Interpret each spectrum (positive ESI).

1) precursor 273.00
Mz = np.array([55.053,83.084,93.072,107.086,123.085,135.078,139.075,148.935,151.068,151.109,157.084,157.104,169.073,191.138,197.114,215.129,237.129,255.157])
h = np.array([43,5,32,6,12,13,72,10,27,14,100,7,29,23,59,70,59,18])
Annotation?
Reads as inorganic or metal-containing ion. This scan alone may not settle the call. It comes off at 528 s.

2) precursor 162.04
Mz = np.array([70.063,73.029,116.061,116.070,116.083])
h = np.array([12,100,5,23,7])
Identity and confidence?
Fragments with one fitting formula: 73.029 C3H5O2+. Formula: undetermined. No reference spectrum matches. It comes off at 529 s.

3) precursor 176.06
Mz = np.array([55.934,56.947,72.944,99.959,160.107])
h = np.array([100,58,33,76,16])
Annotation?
Reads as inorganic or metal-containing ion. This scan alone may not settle the call. It comes off at 529 s.

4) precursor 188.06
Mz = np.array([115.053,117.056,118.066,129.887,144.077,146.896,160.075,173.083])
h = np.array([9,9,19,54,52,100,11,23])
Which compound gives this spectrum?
Reads as inorganic or metal-containing ion. This scan alone may not settle the call. It comes off at 529 s.

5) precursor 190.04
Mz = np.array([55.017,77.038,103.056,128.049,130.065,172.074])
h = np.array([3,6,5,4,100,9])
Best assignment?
Reads as inorganic or metal-containing ion. This scan alone may not settle the call. It comes off at 529 s.

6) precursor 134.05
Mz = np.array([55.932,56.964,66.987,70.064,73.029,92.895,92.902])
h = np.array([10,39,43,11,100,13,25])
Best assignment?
Reads as inorganic or metal-containing ion. This scan alone may not settle the call. It comes off at 529 s.

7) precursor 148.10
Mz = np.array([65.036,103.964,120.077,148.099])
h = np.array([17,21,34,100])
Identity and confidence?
Reads as inorganic or metal-containing ion. This scan alone may not settle the call. It comes off at 529 s.

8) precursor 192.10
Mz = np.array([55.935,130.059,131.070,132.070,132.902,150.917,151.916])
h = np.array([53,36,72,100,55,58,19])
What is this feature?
Reads as inorganic or metal-containing ion. This scan alone may not settle the call. It comes off at 529 s.

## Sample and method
Sample origin: Mus musculus
Instrument: ABI Sciex 5600 TripleTOF
Preparation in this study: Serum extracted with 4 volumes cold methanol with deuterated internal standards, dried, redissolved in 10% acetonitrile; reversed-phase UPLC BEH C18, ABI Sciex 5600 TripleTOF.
Run details: material: serum; genotype: Ahr heterozygous (Ahr+/-); treatment: none (chow diet); chromatography: Reversed phase; ACQUITY UPLC BEH C18 (100 x 2.1mm,1.7um)
Title: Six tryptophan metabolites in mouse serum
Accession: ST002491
